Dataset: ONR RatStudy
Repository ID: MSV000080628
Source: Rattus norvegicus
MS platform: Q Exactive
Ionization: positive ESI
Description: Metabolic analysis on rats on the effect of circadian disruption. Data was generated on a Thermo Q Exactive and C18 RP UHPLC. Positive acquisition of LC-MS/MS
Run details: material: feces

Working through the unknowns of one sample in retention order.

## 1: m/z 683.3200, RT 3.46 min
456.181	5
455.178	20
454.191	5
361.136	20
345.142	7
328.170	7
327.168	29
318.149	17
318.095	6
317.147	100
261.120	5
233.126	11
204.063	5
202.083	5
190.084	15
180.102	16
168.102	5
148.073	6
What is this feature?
Tentative composition C33H48N4NaO10+. Another ion of the same compound would help confirm this. Estimated probability 0.58.

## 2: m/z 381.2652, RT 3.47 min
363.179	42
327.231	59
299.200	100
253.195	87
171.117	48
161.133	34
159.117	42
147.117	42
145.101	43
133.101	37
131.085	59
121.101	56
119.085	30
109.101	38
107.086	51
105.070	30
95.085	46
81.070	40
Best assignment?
C22H37O5+; most likely C22H36O5 as [M+H]+. No structure assigned. Class: Steroids and steroid derivatives. A better scan would help confirm this. Estimated probability 0.83.
Possible structures for C22H36O5 [M+H]+ (probability): 23% Dinorhyocholic acid, CC(C(=O)O)C1CCC2C3C(O)C(O)C4CC(O)CCC4(C)C3CCC12C; 6% Dinoravicholic acid, CC(C(=O)O)C1C(O)CC2C3C(O)CC4CC(O)CCC4(C)C3CCC21C; 71% other

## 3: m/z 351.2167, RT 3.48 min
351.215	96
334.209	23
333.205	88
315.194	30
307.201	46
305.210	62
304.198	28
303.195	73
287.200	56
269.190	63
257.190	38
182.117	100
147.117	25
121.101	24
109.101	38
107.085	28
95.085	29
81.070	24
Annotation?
Peaks explained: 333.205 C20H29O4+, 303.195 C19H27O3+, 269.190 C19H25O+. C20H31O5+; most likely C20H30O5 as [M+H]+. No structure assigned. Estimated probability 0.88.

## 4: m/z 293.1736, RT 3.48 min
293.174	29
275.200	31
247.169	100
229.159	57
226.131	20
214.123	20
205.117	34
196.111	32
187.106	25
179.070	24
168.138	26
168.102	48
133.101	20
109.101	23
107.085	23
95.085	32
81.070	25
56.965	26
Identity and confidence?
Fragments: 247.169 C16H23O2+, 229.159 C16H21O+, 95.085 C7H11+. C17H25O4+; most likely C17H24O4 as [M+H]+. No structure assigned. Estimated probability 0.90.
Possible structures for C17H24O4 [M+H]+ (probability): 18% Aquilarabietic acid K, CC1(C(=O)O)CCCC2(C)C3CCC(=O)CC3C(=O)CC12; 6% CC1(C(=O)O)CCCC2(C)C1CCC1=CC(=O)CCC12O; 5% CC1CC2OC(=O)C3(C)CCCC(C)(C23)C12CCC(=O)O2; 71% other

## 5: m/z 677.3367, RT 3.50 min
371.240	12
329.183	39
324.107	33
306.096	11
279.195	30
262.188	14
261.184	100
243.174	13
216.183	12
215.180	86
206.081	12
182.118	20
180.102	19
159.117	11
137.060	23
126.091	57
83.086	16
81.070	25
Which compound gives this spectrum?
Small ions: 159.117 C12H15+, 83.086 C6H11+, 81.070 C6H9+.

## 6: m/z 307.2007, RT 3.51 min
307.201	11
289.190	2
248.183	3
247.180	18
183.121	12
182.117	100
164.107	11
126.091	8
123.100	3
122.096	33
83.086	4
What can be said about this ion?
Fragments: 247.180 C15H23N2O+, 182.117 C10H16NO2+, 122.096 C8H12N+. Tentative composition C17H27N2O3+. Estimated probability 0.51.

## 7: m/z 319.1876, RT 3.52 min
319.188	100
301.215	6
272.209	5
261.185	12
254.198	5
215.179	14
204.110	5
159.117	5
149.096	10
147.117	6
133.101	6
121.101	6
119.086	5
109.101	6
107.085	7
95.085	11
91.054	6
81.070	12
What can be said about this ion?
Assigned ions: 261.185 C17H25O2+, 215.179 C16H23+, 81.070 C6H9+. C17H28NaO4+; most likely C17H28O4 as [M+Na]+. No structure assigned. Estimated probability 0.72.

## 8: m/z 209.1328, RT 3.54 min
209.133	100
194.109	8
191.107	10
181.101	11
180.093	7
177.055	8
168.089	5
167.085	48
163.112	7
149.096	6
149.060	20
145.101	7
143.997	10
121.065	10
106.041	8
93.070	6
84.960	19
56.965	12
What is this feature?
Likely calcium adduct ion: CaC10H21N2+. Estimated probability 0.56.

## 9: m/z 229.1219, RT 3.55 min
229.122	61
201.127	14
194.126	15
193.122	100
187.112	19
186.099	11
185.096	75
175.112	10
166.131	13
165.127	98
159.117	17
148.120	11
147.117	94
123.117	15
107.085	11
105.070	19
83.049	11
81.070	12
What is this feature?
Peaks explained: 185.096 C13H13O+, 147.117 C11H15+. Composition C15H17O2+; not identified further. Estimated probability 0.99.

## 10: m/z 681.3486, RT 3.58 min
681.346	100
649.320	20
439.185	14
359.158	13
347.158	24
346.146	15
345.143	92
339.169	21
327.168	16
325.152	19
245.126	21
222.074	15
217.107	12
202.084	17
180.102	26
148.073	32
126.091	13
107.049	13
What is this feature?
Neutral losses: CH4O to 649.320.

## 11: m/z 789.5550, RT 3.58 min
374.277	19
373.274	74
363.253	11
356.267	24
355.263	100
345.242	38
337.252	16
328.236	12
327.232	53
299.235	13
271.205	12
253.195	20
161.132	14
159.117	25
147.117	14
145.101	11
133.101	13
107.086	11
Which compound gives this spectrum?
Small ions: 161.132 C12H17+, 159.117 C12H15+, 147.117 C11H15+, 145.101 C11H13+, 133.101 C10H13+.

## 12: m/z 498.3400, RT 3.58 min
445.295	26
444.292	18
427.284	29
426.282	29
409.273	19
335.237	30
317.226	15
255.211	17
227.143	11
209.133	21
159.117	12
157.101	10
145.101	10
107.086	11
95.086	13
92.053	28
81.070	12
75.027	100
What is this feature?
Small ions: 159.117 C12H15+, 157.101 C12H13+, 107.086 C8H11+, 95.086 C7H11+, 81.070 C6H9+.

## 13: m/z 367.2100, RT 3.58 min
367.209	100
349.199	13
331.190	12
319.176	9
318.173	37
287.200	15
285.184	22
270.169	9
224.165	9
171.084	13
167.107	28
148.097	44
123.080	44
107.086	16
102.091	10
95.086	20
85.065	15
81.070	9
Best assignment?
Neutral losses: H2O to 349.199, 2 H2O to 331.190. Small ions: 148.097 C6H14NO3+, 107.086 C8H11+, 95.086 C7H11+, 81.070 C6H9+.

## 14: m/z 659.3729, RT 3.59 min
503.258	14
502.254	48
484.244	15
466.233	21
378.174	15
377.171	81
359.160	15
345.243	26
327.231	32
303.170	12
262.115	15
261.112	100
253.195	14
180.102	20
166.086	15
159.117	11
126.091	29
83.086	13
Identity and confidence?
Small ions: 159.117 C12H15+, 83.086 C6H11+.

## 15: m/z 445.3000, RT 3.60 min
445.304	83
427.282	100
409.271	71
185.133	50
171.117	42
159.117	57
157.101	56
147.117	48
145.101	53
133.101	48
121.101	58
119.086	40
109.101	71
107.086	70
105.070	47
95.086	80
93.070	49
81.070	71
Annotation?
Small ions: 159.117 C12H15+, 109.101 C8H13+, 107.086 C8H11+, 95.086 C7H11+, 81.070 C6H9+.

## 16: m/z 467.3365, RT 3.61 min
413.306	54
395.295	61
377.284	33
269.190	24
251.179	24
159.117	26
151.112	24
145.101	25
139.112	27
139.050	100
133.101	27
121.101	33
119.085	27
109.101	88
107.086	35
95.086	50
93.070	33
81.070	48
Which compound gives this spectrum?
Assigned ions: 413.306 C27H41O3+, 395.295 C27H39O2+, 109.101 C8H13+, 95.086 C7H11+. Tentative composition C27H47O6+. Estimated probability 0.50.

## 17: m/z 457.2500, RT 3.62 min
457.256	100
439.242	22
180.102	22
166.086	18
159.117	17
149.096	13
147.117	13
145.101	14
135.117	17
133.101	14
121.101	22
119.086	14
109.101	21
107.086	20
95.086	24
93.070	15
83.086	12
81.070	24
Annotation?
Candidate ion formulas, none certain: C17H37N4O10+, score 0.47. Neutral losses: H2O to 439.242. Small ions: 159.117 C12H15+, 109.101 C8H13+, 107.086 C8H11+, 95.086 C7H11+, 81.070 C6H9+.

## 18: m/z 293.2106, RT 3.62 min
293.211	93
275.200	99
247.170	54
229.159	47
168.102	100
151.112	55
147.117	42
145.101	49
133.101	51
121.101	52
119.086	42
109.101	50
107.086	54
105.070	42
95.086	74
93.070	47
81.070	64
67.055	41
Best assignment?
Main product ions: 275.200 C18H27O2+, 151.112 C10H15O+, 95.086 C7H11+, 81.070 C6H9+. Composition C18H29O3+; not identified further. Class: Fatty Acyls. Estimated probability 1.00.

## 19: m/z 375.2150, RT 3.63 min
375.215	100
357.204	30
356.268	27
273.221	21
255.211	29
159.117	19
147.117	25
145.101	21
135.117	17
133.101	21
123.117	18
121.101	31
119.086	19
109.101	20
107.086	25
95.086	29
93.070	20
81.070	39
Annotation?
Tentative composition C20H32NaO5+. A better scan would help confirm this. Estimated probability 0.82.
Possible structures for C20H32O5 [M+Na]+ (probability): 26% PGI2, CCCCCC(O)C=CC1C(O)CC2OC(=CCCCC(=O)O)CC21; 6% Thromboxane A2, CCCCCC(O)C=CC1OC2CC(O2)C1CC=CCCCC(=O)O; 68% other

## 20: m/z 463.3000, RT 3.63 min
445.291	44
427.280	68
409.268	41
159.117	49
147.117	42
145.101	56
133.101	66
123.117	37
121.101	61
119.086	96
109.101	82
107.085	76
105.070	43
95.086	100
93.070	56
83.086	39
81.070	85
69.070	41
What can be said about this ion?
Candidate ion formulas, none certain: C22H43N2O8+, score 0.50. Neutral losses: H2O to 445.291, 2 H2O to 427.280, 3 H2O to 409.268. Small ions: 119.086 C9H11+, 109.101 C8H13+, 107.085 C8H11+, 95.086 C7H11+, 81.070 C6H9+.

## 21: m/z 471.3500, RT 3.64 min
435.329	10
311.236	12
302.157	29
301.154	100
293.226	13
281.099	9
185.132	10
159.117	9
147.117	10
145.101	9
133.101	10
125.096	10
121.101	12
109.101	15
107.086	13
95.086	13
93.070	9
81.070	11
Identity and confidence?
Small ions: 133.101 C10H13+, 109.101 C8H13+, 107.086 C8H11+, 95.086 C7H11+, 81.070 C6H9+.

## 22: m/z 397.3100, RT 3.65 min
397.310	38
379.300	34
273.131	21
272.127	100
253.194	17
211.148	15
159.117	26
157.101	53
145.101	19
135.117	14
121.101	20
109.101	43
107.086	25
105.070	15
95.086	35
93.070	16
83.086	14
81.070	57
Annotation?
Peaks explained: 379.300 C27H39O+, 159.117 C12H15+, 157.101 C12H13+, 109.101 C8H13+, 95.086 C7H11+, 81.070 C6H9+. Composition C27H41O2+; not identified further. Class: Steroids and steroid derivatives. Estimated probability 1.00.

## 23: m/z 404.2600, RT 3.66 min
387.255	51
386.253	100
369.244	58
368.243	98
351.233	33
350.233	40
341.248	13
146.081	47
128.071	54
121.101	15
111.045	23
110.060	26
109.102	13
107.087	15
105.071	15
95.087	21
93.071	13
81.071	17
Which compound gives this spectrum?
Small ions: 146.081 C6H12NO3+, 95.087 C7H11+, 93.071 C7H9+.

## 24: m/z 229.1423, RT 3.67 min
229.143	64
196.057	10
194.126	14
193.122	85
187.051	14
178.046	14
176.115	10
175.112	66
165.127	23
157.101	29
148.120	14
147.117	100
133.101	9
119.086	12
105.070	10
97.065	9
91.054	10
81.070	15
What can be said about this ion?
Fragment formulas: 193.122 C12H17O2+, 175.112 C12H15O+, 157.101 C12H13+, 147.117 C11H15+. Probably FA 12:2;O2, C12H20O4, as [M+H]+. Estimated probability 0.75.

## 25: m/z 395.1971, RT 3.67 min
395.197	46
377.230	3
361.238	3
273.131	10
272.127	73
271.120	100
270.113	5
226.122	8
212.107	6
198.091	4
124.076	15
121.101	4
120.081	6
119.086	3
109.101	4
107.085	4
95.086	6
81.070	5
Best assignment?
Tentative composition C23H27N2O4+. Estimated probability 0.81.
